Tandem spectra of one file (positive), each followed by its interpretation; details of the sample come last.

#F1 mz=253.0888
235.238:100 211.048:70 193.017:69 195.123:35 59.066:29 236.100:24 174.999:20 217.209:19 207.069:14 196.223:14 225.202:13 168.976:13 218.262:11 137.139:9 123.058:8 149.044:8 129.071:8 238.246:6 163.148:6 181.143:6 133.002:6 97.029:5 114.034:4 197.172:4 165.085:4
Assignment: Unassigned. tR 1883 s.

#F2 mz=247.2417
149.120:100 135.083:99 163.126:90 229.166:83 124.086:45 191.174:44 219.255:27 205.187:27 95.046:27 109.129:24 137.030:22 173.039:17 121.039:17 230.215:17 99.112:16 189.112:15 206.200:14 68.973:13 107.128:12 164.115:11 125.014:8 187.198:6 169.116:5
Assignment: Ion formula C18H31+; adduct and structure open. This scan alone may not settle the call. Some main peaks are unassigned, so the spectrum may be mixed. tR 1885 s.

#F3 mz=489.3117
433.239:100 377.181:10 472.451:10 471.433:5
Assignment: Ion formula C29H46O4P+; adduct and structure open. This scan alone may not settle the call. Some main peaks are unassigned, so the spectrum may be mixed. tR 1892 s.

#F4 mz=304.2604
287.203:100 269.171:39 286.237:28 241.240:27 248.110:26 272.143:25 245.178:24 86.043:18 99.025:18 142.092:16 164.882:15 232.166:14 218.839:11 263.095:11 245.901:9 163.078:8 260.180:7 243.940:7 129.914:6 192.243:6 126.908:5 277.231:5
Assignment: Best ion formula, uncertain: C18H35NNaO+. Another ion of the same compound would help confirm this. Some main peaks are unassigned, so the spectrum may be mixed. tR 1884 s.

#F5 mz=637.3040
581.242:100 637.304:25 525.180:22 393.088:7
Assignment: Candidate ion formulas, none certain: C28H46N4NaO11+ (score 0.20, explains 75%). Precursor loses C4H8 to 581.242. tR 1889 s.

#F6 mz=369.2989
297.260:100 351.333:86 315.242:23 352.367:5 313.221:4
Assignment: Best ion formula, uncertain: C22H41O4+. This scan alone may not settle the call. Some main peaks are unassigned, so the spectrum may be mixed. tR 1889 s.

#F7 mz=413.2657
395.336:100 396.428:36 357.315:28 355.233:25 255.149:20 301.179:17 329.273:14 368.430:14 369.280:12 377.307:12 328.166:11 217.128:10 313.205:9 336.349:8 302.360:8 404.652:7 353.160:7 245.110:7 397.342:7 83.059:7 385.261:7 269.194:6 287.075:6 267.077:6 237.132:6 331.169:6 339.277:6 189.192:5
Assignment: Ion formula C24H38NaO4+; adduct and structure open. This scan alone may not settle the call. Some main peaks are unassigned, so the spectrum may be mixed. tR 1893 s.

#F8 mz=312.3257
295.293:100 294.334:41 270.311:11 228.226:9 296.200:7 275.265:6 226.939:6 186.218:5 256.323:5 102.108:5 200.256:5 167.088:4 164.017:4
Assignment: Best ion formula, uncertain: C20H42NO+. This scan alone may not settle the call. Some main peaks are unassigned, so the spectrum may be mixed. tR 1880 s.

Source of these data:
Species: Homo sapiens
Instrument: LTQ Orbitrap Velos
Treatment: MERS-CoV delta35 mutant infection
Method: lipidomics, positive mode
Material: Calu-3 2B4 cells
Time: 3 hours
Project: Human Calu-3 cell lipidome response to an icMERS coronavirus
